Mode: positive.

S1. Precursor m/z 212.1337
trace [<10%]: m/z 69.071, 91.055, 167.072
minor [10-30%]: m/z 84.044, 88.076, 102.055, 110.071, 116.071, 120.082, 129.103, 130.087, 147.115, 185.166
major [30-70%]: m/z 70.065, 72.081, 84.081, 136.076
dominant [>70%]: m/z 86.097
No confident formula. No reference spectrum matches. Eluted at 58 s.

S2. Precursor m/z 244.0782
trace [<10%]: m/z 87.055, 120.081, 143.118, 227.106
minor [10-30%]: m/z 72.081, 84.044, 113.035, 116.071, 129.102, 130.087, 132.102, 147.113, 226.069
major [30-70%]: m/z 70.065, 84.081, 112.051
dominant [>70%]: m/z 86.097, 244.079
Tentative composition C8H15NNaO6+. Eluted at 52 s.
Structure candidates for C8H15NO6 [M+Na]+, most likely first: 0.18 N-acetylglucosamine, CC(=O)NC1C(O)OC(CO)C(O)C1O; 0.05 N-Acetyl-D-Mannosamine, CC(=O)NC(C=O)C(O)C(O)C(O)CO; 0.77 other
Peak assignments: m/z 244.079 precursor; m/z 226.069 C8H13NNaO5+ (loss of H2O); m/z 132.102 C6H14NO2+; m/z 130.087 C6H12NO2+; m/z 116.071 C5H10NO2+; m/z 86.097 C5H12N+; m/z 84.081 C5H10N+; m/z 84.044 C4H6NO+; m/z 72.081 C4H10N+; m/z 70.065 C4H8N+

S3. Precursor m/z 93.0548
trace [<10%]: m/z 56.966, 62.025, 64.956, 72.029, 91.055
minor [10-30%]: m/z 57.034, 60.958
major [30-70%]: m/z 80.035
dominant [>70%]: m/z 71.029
The ion is C3H9O3+. Much of the strong signal is not assigned to this ion. Eluted at 59 s.

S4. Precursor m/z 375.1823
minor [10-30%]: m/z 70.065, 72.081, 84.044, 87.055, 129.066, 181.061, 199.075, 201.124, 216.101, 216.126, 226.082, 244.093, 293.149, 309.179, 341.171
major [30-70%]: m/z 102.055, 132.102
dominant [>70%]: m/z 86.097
Fragments with one fitting formula: 132.102 C6H14NO2+, 102.055 C4H8NO2+, 87.055 C3H7N2O+, 86.097 C5H12N+, 84.044 C4H6NO+, 72.081 C4H10N+, 70.065 C4H8N+. Often a marker: 86.097 (leucine or isoleucine immonium), 84.044 (glutamate or glutamine fragment), 70.065 (proline immonium); isomers are possible. No confident formula. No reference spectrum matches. Eluted at 54 s.

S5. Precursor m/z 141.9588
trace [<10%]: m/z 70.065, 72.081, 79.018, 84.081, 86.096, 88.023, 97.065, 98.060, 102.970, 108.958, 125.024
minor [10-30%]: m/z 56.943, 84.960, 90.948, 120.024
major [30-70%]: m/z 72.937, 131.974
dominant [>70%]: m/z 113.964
Reads as inorganic or metal-containing ion. Eluted at 56 s.

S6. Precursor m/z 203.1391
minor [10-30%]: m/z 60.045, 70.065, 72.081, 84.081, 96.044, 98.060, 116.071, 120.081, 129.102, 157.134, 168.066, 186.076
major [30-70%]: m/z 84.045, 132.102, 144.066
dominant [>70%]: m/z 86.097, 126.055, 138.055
C9H19N2O3+; most likely C9H18N2O3 as [M+H]+. No structure assigned. Eluted at 51 s.
Structure candidates for C9H18N2O3 [M+H]+, most likely first: 0.07 Ala-Ile, CCC(C)C(NC(=O)C(C)N)C(=O)O; 0.06 Ala-Leu, CC(C)CC(NC(=O)C(C)N)C(=O)O; 0.87 other
Peak assignments: m/z 157.134 C8H17N2O+ (loss of CH2O2); m/z 144.066 C6H10NO3+ (loss of C3H9N); m/z 132.102 C6H14NO2+ (loss of C3H5NO); m/z 129.102 C6H13N2O+ (loss of C3H6O2); m/z 126.055 C6H8NO2+ (loss of C3H11NO); m/z 120.081 C8H10N+ (loss of CH9NO3); m/z 116.071 C5H10NO2+ (loss of C4H9NO); m/z 98.060 C5H8NO+; m/z 96.044 C5H6NO+; m/z 86.097 C5H12N+; m/z 84.081 C5H10N+; m/z 84.045 C4H6NO+; m/z 72.081 C4H10N+; m/z 70.065 C4H8N+; m/z 60.045 C2H6NO+

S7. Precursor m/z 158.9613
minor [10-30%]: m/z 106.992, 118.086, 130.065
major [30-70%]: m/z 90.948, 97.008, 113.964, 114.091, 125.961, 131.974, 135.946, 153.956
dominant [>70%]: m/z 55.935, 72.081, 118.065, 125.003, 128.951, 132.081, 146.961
Reads as iron adduct ion (FeC3H5NO3+). Eluted at 61 s.

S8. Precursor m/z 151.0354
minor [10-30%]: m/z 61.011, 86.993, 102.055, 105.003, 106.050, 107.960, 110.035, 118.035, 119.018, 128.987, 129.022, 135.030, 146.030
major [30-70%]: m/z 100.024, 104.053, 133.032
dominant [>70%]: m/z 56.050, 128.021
Reads as magnesium adduct ion (MgC5H7N2O2+). This scan alone may not settle the call. Eluted at 48 s.

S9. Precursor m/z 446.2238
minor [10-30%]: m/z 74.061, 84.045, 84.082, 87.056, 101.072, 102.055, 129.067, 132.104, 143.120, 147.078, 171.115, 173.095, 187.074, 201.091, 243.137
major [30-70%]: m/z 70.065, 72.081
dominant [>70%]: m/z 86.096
Tentative composition C18H32N5O8+. This ion alone may not settle the call. Eluted at 59 s.
Peak assignments: m/z 201.091 C13H13O2+; m/z 187.074 C12H11O2+; m/z 173.095 C10H11N3+•; m/z 147.078 C8H9N3+•; m/z 102.055 C4H8NO2+; m/z 87.056 C3H7N2O+; m/z 86.096 C5H12N+; m/z 84.082 C5H10N+; m/z 84.045 C4H6NO+; m/z 74.061 C3H8NO+; m/z 72.081 C4H10N+; m/z 70.065 C4H8N+

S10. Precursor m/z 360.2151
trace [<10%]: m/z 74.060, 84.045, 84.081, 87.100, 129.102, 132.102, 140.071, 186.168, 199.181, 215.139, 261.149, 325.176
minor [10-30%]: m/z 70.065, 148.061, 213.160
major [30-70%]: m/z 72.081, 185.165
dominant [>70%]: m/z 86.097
Tentatively Leu-Val-Glu, CC(C)CC(N)C(=O)NC(C(=O)NC(CCC(=O)O)C(=O)O)C(C)C or a related isomer (C16H29N3O6, [M+H]+). Eluted at 53 s.
Structure candidates for C16H29N3O6 [M+H]+, most likely first: 0.08 Leu-Val-Glu, CC(C)CC(N)C(=O)NC(C(=O)NC(CCC(=O)O)C(=O)O)C(C)C; 0.06 Val-Leu-Glu, CC(C)CC(NC(=O)C(N)C(C)C)C(=O)NC(CCC(=O)O)C(=O)O; 0.86 other
Peak assignments: m/z 325.176 C16H25N2O5+ (loss of H2O + NH3); m/z 215.139 C10H19N2O3+; m/z 213.160 C11H21N2O2+; m/z 199.181 C11H23N2O+; m/z 185.165 C10H21N2O+; m/z 148.061 C5H10NO4+; m/z 140.071 C7H10NO2+; m/z 132.102 C6H14NO2+; m/z 129.102 C6H13N2O+; m/z 86.097 C5H12N+; m/z 84.081 C5H10N+; m/z 84.045 C4H6NO+; m/z 74.060 C3H8NO+; m/z 72.081 C4H10N+; m/z 70.065 C4H8N+

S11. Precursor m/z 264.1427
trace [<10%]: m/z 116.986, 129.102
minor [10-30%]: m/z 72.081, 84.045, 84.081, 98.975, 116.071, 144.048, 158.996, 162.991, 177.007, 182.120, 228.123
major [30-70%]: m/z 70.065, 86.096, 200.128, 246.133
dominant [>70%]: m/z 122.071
Tentative composition C11H22NO6+. Eluted at 46 s.
Peak assignments: m/z 246.133 C11H20NO5+ (loss of H2O); m/z 228.123 C11H18NO4+ (loss of 2 H2O); m/z 200.128 C10H18NO3+ (loss of CH2O2 + H2O); m/z 116.071 C5H10NO2+; m/z 86.096 C5H12N+; m/z 84.081 C5H10N+; m/z 84.045 C4H6NO+; m/z 72.081 C4H10N+; m/z 70.065 C4H8N+

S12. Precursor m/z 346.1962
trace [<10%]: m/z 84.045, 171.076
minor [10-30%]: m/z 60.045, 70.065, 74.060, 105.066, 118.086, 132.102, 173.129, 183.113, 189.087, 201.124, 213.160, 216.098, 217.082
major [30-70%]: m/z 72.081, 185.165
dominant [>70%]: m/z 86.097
C15H28N3O6+; most likely C15H27N3O6 as [M+H]+. No structure assigned. Eluted at 47 s.
Structure candidates for C15H27N3O6 [M+H]+, most likely first: 0.11 Val-Leu-Asp, CC(C)CC(NC(=O)C(N)C(C)C)C(=O)NC(CC(=O)O)C(=O)O; 0.05 Val-Ile-Asp, CCC(C)C(NC(=O)C(N)C(C)C)C(=O)NC(CC(=O)O)C(=O)O; 0.03 Leu-Val-Asp, CC(C)CC(N)C(=O)NC(C(=O)NC(CC(=O)O)C(=O)O)C(C)C; 0.81 other
Peak assignments: m/z 217.082 C8H13N2O5+; m/z 216.098 C8H14N3O4+; m/z 213.160 C11H21N2O2+; m/z 201.124 C9H17N2O3+; m/z 189.087 C7H13N2O4+; m/z 185.165 C10H21N2O+; m/z 183.113 C9H15N2O2+; m/z 173.129 C8H17N2O2+; m/z 171.076 C7H11N2O3+; m/z 132.102 C6H14NO2+; m/z 118.086 C5H12NO2+; m/z 105.066 C3H9N2O2+; m/z 86.097 C5H12N+; m/z 84.045 C4H6NO+; m/z 74.060 C3H8NO+; m/z 72.081 C4H10N+; m/z 70.065 C4H8N+; m/z 60.045 C2H6NO+

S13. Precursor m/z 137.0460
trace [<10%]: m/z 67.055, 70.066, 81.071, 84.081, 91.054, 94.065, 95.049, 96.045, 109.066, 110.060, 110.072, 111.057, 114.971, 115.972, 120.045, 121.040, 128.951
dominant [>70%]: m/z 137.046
Tentative composition C5H5N4O+. This scan alone may not settle the call. Eluted at 59 s.

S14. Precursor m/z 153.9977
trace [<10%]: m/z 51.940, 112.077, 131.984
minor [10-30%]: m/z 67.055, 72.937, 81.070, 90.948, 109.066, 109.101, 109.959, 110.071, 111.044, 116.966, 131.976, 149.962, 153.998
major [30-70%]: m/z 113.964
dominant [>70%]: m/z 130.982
Reads as inorganic or metal-containing ion. Eluted at 57 s.

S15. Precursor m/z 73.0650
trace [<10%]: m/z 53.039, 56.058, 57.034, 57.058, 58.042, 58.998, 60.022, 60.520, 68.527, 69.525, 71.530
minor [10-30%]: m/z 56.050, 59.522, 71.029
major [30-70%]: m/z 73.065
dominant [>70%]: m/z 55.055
C4H9O+; most likely C4H8O as [M+H]+. No structure assigned. Eluted at 51 s.
Structure candidates for C4H8O [M+H]+, most likely first: 0.39 2-methylpropanal, CC(C)C=O; 0.11 Butanone, CCC(C)=O; 0.50 other
Peak assignments: m/z 73.065 precursor; m/z 57.034 C3H5O+ (loss of CH4); m/z 55.055 C4H7+ (loss of H2O)

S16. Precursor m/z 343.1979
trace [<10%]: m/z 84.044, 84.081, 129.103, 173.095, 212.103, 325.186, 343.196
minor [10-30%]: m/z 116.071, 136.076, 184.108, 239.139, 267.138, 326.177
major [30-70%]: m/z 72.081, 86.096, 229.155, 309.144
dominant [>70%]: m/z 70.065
Tentatively Asn-Pro-Ile, CCC(C)C(NC(=O)C1CCCN1C(=O)C(N)CC(N)=O)C(=O)O or a related isomer (C15H26N4O5, [M+H]+). Eluted at 62 s.
Structure candidates for C15H26N4O5 [M+H]+, most likely first: 0.14 Asn-Pro-Ile, CCC(C)C(NC(=O)C1CCCN1C(=O)C(N)CC(N)=O)C(=O)O; 0.08 Asn-Pro-Leu, CC(C)CC(NC(=O)C1CCCN1C(=O)C(N)CC(N)=O)C(=O)O; 0.78 other
Peak assignments: m/z 343.196 precursor; m/z 325.186 C15H25N4O4+ (loss of H2O); m/z 239.139 C12H19N2O3+; m/z 229.155 C11H21N2O3+; m/z 212.103 C9H14N3O3+; m/z 184.108 C8H14N3O2+; m/z 136.076 C8H10NO+; m/z 129.103 C6H13N2O+; m/z 116.071 C5H10NO2+; m/z 86.096 C5H12N+; m/z 84.081 C5H10N+; m/z 84.044 C4H6NO+; m/z 72.081 C4H10N+; m/z 70.065 C4H8N+

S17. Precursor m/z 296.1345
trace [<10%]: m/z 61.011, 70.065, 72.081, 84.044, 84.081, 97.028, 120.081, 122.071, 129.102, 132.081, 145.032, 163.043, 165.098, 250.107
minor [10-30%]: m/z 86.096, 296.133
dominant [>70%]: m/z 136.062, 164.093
Tentatively N6,N6-Dimethyladenosine, CN(C)c1ncnc2c1ncn2C1OC(CO)C(O)C1O or a related isomer (C12H17N5O4, [M+H]+). Eluted at 64 s.
Structure candidates for C12H17N5O4 [M+H]+, most likely first: 0.30 n6-ethyladenosine, CCNc1ncnc2c1ncn2C1OC(CO)C(O)C1O; 0.07 N6,N6-Dimethyladenosine, CN(C)c1ncnc2c1ncn2C1OC(CO)C(O)C1O; 0.63 other
Peak assignments: m/z 296.133 precursor; m/z 164.093 C7H10N5+; m/z 136.062 C5H6N5+; m/z 86.096 C5H12N+; m/z 70.065 C4H8N+

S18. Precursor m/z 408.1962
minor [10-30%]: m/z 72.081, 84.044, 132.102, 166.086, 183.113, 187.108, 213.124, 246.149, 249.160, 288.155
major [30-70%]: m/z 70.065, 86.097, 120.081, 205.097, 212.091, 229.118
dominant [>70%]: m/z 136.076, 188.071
Tentative composition C16H30N3O9+. Eluted at 60 s.
Peak assignments: m/z 288.155 C12H22N3O5+; m/z 249.160 C14H21N2O2+; m/z 246.149 C15H20NO2+; m/z 229.118 C10H17N2O4+; m/z 213.124 C10H17N2O3+; m/z 212.091 C10H14NO4+; m/z 205.097 C11H13N2O2+; m/z 188.071 C11H10NO2+; m/z 187.108 C8H15N2O3+; m/z 183.113 C9H15N2O2+; m/z 166.086 C9H12NO2+; m/z 136.076 C8H10NO+; m/z 132.102 C6H14NO2+; m/z 120.081 C8H10N+; m/z 86.097 C5H12N+; m/z 84.044 C4H6NO+; m/z 72.081 C4H10N+; m/z 70.065 C4H8N+

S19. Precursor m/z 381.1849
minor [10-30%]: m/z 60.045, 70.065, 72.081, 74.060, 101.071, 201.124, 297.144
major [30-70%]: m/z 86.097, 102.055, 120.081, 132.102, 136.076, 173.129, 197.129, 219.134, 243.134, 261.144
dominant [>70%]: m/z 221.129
C15H29N2O9+; most likely C15H28N2O9 as [M+H]+. No structure assigned. Class: Carboxylic acids and derivatives. Eluted at 53 s.
Peak assignments: m/z 297.144 C14H21N2O5+ (loss of CH8O4); m/z 261.144 C11H21N2O5+; m/z 243.134 C11H19N2O4+; m/z 221.129 C12H17N2O2+; m/z 219.134 C9H19N2O4+; m/z 201.124 C9H17N2O3+; m/z 197.129 C10H17N2O2+; m/z 173.129 C8H17N2O2+; m/z 136.076 C8H10NO+; m/z 132.102 C6H14NO2+; m/z 120.081 C8H10N+; m/z 102.055 C4H8NO2+; m/z 101.071 C4H9N2O+; m/z 86.097 C5H12N+; m/z 74.060 C3H8NO+; m/z 72.081 C4H10N+; m/z 70.065 C4H8N+; m/z 60.045 C2H6NO+

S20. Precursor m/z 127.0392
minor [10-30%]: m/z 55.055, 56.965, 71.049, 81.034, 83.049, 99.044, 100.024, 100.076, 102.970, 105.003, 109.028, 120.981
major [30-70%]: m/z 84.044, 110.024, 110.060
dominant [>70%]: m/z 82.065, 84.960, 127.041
Mass differences fit H2O to 109.028, CO to 99.044, CO2 to 83.049, CH2O2 to 81.034. Fragments with one fitting formula: 71.049 C4H7O+, 55.055 C4H7+. No confident formula. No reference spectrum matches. Eluted at 52 s.

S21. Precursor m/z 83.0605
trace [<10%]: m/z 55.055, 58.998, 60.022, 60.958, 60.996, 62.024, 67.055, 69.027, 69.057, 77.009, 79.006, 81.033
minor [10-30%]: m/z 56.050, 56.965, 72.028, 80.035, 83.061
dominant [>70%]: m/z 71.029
Tentative composition C4H7N2+. This spectrum alone may not be enough to confirm it. Much of the strong signal is not assigned to this ion. Eluted at 55 s.

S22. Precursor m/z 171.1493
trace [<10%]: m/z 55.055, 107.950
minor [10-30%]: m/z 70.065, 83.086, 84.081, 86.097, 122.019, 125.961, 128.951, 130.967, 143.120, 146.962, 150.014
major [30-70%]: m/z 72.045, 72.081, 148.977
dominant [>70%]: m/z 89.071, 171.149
C9H19N2O+; most likely C9H18N2O as [M+H]+. No structure assigned. Eluted at 56 s.
Peak assignments: m/z 171.149 precursor; m/z 89.071 C3H9N2O+ (loss of C6H10); m/z 86.097 C5H12N+ (loss of C4H7NO); m/z 84.081 C5H10N+ (loss of C4H9NO); m/z 83.086 C6H11+ (loss of C3H8N2O); m/z 72.081 C4H10N+ (loss of C5H9NO); m/z 72.045 C3H6NO+ (loss of C6H13N); m/z 70.065 C4H8N+; m/z 55.055 C4H7+

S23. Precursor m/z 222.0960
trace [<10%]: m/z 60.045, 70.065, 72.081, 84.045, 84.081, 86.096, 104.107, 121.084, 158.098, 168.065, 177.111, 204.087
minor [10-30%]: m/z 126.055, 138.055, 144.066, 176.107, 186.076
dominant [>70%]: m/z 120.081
The ion is C8H16NO6+. Eluted at 47 s.

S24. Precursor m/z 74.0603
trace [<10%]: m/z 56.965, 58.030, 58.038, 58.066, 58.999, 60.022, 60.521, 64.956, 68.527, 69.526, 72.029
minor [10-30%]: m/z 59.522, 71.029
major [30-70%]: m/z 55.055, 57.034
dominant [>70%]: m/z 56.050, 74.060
C3H8NO+; most likely C3H7NO as [M+H]+. No structure assigned. Eluted at 61 s.
Structure candidates for C3H7NO [M+H]+, most likely first: 0.26 Aminoacetone, CC(=O)CN; 0.04 Propanamide, CCC(N)=O; 0.03 3-Aminopropanal, NCCC=O; 0.67 other
Peak assignments: m/z 74.060 precursor; m/z 58.030 C2H4NO+ (loss of CH4); m/z 57.034 C3H5O+ (loss of NH3); m/z 56.050 C3H6N+ (loss of H2O)

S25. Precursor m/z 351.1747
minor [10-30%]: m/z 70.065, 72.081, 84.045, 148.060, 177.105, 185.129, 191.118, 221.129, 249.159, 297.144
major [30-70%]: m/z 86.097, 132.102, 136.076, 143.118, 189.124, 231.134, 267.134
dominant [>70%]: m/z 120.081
C14H27N2O8+; most likely C14H26N2O8 as [M+H]+. No structure assigned. This scan alone may not settle the call. Eluted at 54 s.
Peak assignments: m/z 297.144 C14H21N2O5+ (loss of 3 H2O); m/z 267.134 C13H19N2O4+ (loss of CH8O4); m/z 231.134 C10H19N2O4+; m/z 221.129 C12H17N2O2+; m/z 191.118 C11H15N2O+; m/z 189.124 C8H17N2O3+; m/z 185.129 C9H17N2O2+; m/z 148.060 C5H10NO4+; m/z 143.118 C7H15N2O+; m/z 136.076 C8H10NO+; m/z 132.102 C6H14NO2+; m/z 120.081 C8H10N+; m/z 86.097 C5H12N+; m/z 84.045 C4H6NO+; m/z 72.081 C4H10N+; m/z 70.065 C4H8N+

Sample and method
Sample origin: Mus musculus
Instrument: Q-Exactive
Preparation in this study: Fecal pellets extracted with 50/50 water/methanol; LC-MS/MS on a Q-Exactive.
Dose: 6 weeks
Latitude and longitude as deposited: 32.84 N, 117.26 W
Genotype: LDLR knockout
Setting: On counter
Material: feces
Treatment: room air control
Extract: 50/50 water/methanol
Time: collection 9
Medium: high-fat diet
Cage: 7
Data set: Mouse Fecal Metabolites
Tags: Mouse, Fecal, Feces
